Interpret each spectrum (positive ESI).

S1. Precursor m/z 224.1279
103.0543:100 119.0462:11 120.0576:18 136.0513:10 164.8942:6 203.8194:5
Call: Fragments with one fitting formula: 103.0543 C8H7+. Tentative formulas, best first: C12H18NO3+, score 0.47. Eluted at 28.0 min.

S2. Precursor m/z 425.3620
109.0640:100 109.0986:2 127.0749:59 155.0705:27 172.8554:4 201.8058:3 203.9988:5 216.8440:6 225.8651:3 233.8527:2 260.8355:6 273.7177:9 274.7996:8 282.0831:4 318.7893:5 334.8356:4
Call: Tentative formulas, best first: C26H49O4+, score 0.62. Top candidate: [M+H]+ of C26H48O4. Under C26H49O4+: assigned ions: 155.0705 C8H11O3+, 127.0749 C7H11O2+, 109.0640 C7H9O+. Eluted at 27.5 min.

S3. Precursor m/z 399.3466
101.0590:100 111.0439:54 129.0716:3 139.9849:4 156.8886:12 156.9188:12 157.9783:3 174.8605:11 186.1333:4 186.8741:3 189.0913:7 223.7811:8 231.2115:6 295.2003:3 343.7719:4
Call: Ion formula probably C24H47O4+. Class: Fatty Acyls. Eluted at 27.0 min.
Fragment ions: m/z 101.0590 C5H9O2+ | m/z 111.0439 C6H7O2+
Structure candidates for C24H46O4 [M+H]+, most likely first: bis(7-methyloctyl) hexanedioate, CC(C)CCCCCCOC(=O)CCCCC(=O)OCCCCCCC(C)C (25%) | 6-octadecoxy-6-oxohexanoic acid, CCCCCCCCCCCCCCCCCCOC(=O)CCCCC(=O)O (9%) | dinonyl hexanedioate, CCCCCCCCCOC(=O)CCCCC(=O)OCCCCCCCCC (6%) | 6-(16-methylheptadecoxy)-6-oxohexanoic acid, CC(C)CCCCCCCCCCCCCCCOC(=O)CCCCC(=O)O (4%) | 1-O-decyl 6-O-(6-methylheptyl) hexanedioate, CCCCCCCCCCOC(=O)CCCCC(=O)OCCCCCC(C)C (3%) | none of these (53%)

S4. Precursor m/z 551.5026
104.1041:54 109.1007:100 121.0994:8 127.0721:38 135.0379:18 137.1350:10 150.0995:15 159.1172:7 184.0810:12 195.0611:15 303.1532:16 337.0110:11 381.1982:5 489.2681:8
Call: Ion formula probably C35H67O4+. Much of the strong signal is not assigned to this ion. Eluted at 27.0 min.

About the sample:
Sample origin: Oldenlandia diffusa
Instrument: 6545 Q-TOF LC/MS
Preparation in this study: 50% ethanol extract; LC-Q-TOF (Agilent 6545), positive ion mode, data-dependent acquisition.
Material: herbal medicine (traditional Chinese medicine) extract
Extract: 50% ethanol
Data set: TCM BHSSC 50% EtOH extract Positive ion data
Tags: TCM, 50% EtOH extract
MassIVE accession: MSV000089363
